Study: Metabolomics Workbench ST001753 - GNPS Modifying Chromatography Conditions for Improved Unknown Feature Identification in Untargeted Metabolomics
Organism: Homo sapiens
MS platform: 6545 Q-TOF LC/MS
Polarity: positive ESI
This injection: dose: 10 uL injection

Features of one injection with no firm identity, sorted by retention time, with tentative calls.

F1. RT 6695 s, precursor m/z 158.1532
(43.0289, 20)|(46.0295, 48) (CH4NO+ (C8H16 lost))|(57.0691, 100) (C4H9+ (C5H11NO lost))|(60.0572, 17)|(102.0351, 27)
What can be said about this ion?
Ion C9H20NO+, likely [M+H]+ of C9H19NO; structure open. (p = 0.74)

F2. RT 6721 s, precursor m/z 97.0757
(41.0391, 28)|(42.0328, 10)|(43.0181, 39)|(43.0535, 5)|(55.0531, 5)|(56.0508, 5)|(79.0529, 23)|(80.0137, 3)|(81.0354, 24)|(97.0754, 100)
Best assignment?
Ion C5H9N2+, likely [M+H]+ of C5H8N2; structure open.

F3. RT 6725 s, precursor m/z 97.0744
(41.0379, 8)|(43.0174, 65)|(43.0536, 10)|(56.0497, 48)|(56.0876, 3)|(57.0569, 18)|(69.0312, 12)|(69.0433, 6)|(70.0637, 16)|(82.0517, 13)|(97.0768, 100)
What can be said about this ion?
Mass differences fit HCN to 70.0637. Fragments with one fitting formula: 56.0497 C3H6N+, 43.0536 C3H7+, 41.0379 C3H5+. No confident formula. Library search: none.

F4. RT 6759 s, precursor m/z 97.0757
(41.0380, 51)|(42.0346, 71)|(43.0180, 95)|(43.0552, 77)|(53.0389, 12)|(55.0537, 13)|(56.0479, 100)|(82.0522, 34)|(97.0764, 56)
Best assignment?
Best ion formula, uncertain: C5H9N2+. This spectrum alone may not be enough to confirm it.

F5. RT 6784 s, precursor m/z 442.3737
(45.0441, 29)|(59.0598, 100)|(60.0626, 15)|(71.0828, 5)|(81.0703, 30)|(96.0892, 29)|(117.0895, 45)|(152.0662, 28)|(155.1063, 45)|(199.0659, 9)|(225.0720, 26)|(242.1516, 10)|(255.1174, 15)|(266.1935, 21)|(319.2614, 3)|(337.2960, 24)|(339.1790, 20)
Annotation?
Fragments with one fitting formula: 155.1063 C9H15O2+, 81.0703 C6H9+, 59.0598 C2H7N2+. No confident formula. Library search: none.

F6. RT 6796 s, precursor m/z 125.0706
(42.0345, 100) (C2H4N+ (C4H5NO lost))|(43.0197, 13)|(43.0374, 8)|(58.0659, 9) (C3H8N+ (C3HNO lost))|(67.0272, 10)|(80.0495, 11) (C5H6N+ (CH3NO lost))|(84.0440, 47) (C4H6NO+ (C2H3N lost))|(84.0627, 20)|(107.0631, 18)|(108.0642, 10)|(108.0823, 14)|(125.0712, 11) (precursor)
Best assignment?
The ion is C6H9N2O+. This scan alone may not settle the call. (p = 0.96)

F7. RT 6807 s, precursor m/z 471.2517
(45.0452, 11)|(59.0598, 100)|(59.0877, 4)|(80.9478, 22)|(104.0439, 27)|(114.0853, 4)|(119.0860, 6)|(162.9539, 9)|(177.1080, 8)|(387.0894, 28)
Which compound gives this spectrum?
Fragments with one fitting formula: 119.0860 C9H11+, 59.0598 C2H7N2+. No confident formula. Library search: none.

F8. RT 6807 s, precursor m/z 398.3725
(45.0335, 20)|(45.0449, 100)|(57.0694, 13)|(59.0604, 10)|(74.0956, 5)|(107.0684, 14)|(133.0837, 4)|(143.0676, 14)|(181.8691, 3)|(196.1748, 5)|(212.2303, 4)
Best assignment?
Fragments with one fitting formula: 74.0956 C4H12N+, 59.0604 C2H7N2+, 57.0694 C4H9+, 45.0335 C2H5O+. Formula candidates: C23H48N3O2+ (69% of fragment height). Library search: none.

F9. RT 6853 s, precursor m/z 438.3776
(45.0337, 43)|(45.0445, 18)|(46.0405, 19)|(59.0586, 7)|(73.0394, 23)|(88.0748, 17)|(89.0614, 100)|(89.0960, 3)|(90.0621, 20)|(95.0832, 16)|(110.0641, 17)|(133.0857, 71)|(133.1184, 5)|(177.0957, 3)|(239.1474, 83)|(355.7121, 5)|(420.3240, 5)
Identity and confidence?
Fragments with one fitting formula: 133.0857 C6H13O3+, 88.0748 C4H10NO+, 73.0394 C2H5N2O+, 45.0337 C2H5O+. No confident formula. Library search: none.

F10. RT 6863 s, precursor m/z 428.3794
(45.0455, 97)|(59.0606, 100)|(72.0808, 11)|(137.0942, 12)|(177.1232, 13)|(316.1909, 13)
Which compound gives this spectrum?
Fragments with one fitting formula: 72.0808 C4H10N+, 59.0606 C2H7N2+. No confident formula. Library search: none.

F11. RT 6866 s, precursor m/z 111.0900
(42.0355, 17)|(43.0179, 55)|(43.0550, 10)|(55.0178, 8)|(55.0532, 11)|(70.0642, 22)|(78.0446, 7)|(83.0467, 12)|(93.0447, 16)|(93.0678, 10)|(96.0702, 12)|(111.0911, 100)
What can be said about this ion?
Fragments with one fitting formula: 70.0642 C4H8N+. No confident formula. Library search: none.

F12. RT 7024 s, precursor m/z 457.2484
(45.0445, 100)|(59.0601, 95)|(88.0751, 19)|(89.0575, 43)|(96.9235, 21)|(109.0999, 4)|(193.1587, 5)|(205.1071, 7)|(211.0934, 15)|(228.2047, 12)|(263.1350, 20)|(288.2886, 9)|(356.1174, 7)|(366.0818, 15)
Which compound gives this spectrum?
Fragments with one fitting formula: 88.0751 C4H10NO+, 59.0601 C2H7N2+. No confident formula. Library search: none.

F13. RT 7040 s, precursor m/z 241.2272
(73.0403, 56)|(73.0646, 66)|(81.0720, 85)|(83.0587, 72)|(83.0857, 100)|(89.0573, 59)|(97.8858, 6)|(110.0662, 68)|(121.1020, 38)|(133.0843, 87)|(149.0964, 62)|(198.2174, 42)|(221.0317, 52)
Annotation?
Best ion formula, uncertain: C14H29N2O+. Much of the strong signal is not assigned to this ion.

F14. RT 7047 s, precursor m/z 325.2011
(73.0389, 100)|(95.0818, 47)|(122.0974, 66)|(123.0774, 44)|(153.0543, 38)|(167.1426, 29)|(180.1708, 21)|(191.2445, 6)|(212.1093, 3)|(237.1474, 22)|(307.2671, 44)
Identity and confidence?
Fragments with one fitting formula: 153.0543 C8H9O3+, 73.0389 C2H5N2O+. No confident formula. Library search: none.

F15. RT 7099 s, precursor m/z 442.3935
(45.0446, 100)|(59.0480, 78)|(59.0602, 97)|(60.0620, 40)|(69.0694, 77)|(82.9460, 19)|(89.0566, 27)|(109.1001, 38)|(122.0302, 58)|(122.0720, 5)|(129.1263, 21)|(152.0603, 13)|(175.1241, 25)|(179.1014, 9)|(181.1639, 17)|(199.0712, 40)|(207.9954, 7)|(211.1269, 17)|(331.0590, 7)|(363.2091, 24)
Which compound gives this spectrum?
Fragments with one fitting formula: 109.1001 C8H13+, 69.0694 C5H9+, 59.0602 C2H7N2+. No confident formula. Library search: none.

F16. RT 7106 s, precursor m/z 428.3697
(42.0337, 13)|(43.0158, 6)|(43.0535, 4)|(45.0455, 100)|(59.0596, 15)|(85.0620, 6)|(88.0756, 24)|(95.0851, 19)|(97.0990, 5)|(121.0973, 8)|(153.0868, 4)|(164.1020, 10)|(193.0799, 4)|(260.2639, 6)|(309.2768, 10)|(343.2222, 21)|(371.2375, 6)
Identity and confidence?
Fragments with one fitting formula: 95.0851 C7H11+, 88.0756 C4H10NO+, 59.0596 C2H7N2+, 42.0337 C2H4N+. No confident formula. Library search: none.

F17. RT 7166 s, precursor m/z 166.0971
(83.0570, 4)|(96.0673, 5)|(111.0913, 19) (C6H11N2+ (C2HNO lost))|(123.0796, 28)|(124.0857, 100) (C6H10N3+ (C2H2O lost))|(148.0759, 8)|(166.0950, 22)
Best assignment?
Ion C8H12N3O+, likely [M+H]+ of C8H11N3O; structure open. (p = 0.88)

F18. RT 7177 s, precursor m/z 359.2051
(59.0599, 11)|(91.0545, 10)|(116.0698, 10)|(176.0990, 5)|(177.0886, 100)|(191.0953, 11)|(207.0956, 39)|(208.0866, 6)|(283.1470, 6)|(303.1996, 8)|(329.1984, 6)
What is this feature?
Fragments with one fitting formula: 116.0698 C5H10NO2+, 91.0545 C7H7+, 59.0599 C2H7N2+. No confident formula. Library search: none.
